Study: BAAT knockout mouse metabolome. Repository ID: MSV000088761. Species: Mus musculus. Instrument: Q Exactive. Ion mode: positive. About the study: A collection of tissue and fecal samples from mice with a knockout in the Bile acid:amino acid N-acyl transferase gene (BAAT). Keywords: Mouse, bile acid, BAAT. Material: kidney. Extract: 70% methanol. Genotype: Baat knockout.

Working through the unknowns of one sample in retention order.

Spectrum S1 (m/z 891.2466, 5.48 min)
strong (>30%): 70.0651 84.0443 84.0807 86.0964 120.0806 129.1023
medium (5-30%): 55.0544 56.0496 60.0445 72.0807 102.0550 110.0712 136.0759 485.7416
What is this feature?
Fragments with one fitting formula: 136.0759 C8H10NO+, 129.1023 C6H13N2O+, 120.0806 C8H10N+, 110.0712 C5H8N3+, 102.0550 C4H8NO2+, 86.0964 C5H12N+, 84.0807 C5H10N+, 84.0443 C4H6NO+, 72.0807 C4H10N+, 70.0651 C4H8N+, 60.0445 C2H6NO+, 56.0496 C3H6N+, 55.0544 C4H7+. No confident formula. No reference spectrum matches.

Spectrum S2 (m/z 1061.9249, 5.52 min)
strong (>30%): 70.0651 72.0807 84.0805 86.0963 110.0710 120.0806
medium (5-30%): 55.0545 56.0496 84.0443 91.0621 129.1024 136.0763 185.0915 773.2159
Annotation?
Fragments with one fitting formula: 129.1024 C6H13N2O+, 120.0806 C8H10N+, 110.0710 C5H8N3+, 86.0963 C5H12N+, 84.0805 C5H10N+, 84.0443 C4H6NO+, 72.0807 C4H10N+, 70.0651 C4H8N+, 56.0496 C3H6N+, 55.0545 C4H7+. No confident formula. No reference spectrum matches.

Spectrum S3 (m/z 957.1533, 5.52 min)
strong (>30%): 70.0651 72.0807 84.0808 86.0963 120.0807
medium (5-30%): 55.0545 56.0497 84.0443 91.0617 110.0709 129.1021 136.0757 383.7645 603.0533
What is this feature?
Fragments with one fitting formula: 136.0757 C8H10NO+, 129.1021 C6H13N2O+, 120.0807 C8H10N+, 110.0709 C5H8N3+, 86.0963 C5H12N+, 84.0808 C5H10N+, 84.0443 C4H6NO+, 72.0807 C4H10N+, 70.0651 C4H8N+, 56.0497 C3H6N+, 55.0545 C4H7+. No confident formula. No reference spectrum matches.

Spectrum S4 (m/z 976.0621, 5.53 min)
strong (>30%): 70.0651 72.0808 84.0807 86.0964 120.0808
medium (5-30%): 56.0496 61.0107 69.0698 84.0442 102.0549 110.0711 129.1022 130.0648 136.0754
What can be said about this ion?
Fragments with one fitting formula: 136.0754 C8H10NO+, 130.0648 C9H8N+, 129.1022 C6H13N2O+, 120.0808 C8H10N+, 110.0711 C5H8N3+, 102.0549 C4H8NO2+, 86.0964 C5H12N+, 84.0807 C5H10N+, 84.0442 C4H6NO+, 72.0808 C4H10N+, 70.0651 C4H8N+, 69.0698 C5H9+, 56.0496 C3H6N+. No confident formula. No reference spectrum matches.

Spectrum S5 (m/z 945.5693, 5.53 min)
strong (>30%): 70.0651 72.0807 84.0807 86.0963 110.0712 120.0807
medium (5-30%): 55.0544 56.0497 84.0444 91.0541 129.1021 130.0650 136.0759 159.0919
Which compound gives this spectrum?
Fragments with one fitting formula: 159.0919 C10H11N2+, 136.0759 C8H10NO+, 130.0650 C9H8N+, 129.1021 C6H13N2O+, 120.0807 C8H10N+, 110.0712 C5H8N3+, 91.0541 C7H7+, 86.0963 C5H12N+, 84.0807 C5H10N+, 84.0444 C4H6NO+, 72.0807 C4H10N+, 70.0651 C4H8N+, 56.0497 C3H6N+, 55.0544 C4H7+. No confident formula. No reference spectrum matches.

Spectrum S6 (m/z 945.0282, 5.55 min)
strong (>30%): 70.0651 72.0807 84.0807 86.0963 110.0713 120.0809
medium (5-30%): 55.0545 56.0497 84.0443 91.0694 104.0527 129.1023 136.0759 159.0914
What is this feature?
Fragments with one fitting formula: 159.0914 C10H11N2+, 136.0759 C8H10NO+, 129.1023 C6H13N2O+, 120.0809 C8H10N+, 110.0713 C5H8N3+, 86.0963 C5H12N+, 84.0807 C5H10N+, 84.0443 C4H6NO+, 72.0807 C4H10N+, 70.0651 C4H8N+, 56.0497 C3H6N+, 55.0545 C4H7+. No confident formula. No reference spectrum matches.

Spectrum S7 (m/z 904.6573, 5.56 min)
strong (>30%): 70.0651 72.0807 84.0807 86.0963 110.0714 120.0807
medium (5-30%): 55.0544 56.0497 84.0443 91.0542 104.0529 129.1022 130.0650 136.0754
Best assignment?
Fragments with one fitting formula: 136.0754 C8H10NO+, 130.0650 C9H8N+, 129.1022 C6H13N2O+, 120.0807 C8H10N+, 110.0714 C5H8N3+, 91.0542 C7H7+, 86.0963 C5H12N+, 84.0807 C5H10N+, 84.0443 C4H6NO+, 72.0807 C4H10N+, 70.0651 C4H8N+, 56.0497 C3H6N+, 55.0544 C4H7+. No confident formula. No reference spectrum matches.

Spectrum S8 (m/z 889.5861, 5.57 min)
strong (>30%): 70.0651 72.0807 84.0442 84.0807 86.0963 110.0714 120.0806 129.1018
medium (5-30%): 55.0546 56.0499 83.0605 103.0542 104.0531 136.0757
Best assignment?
Fragments with one fitting formula: 136.0757 C8H10NO+, 129.1018 C6H13N2O+, 120.0806 C8H10N+, 110.0714 C5H8N3+, 103.0542 C8H7+, 86.0963 C5H12N+, 84.0807 C5H10N+, 84.0442 C4H6NO+, 83.0605 C4H7N2+, 72.0807 C4H10N+, 70.0651 C4H8N+, 56.0499 C3H6N+, 55.0546 C4H7+. No confident formula. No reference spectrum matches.
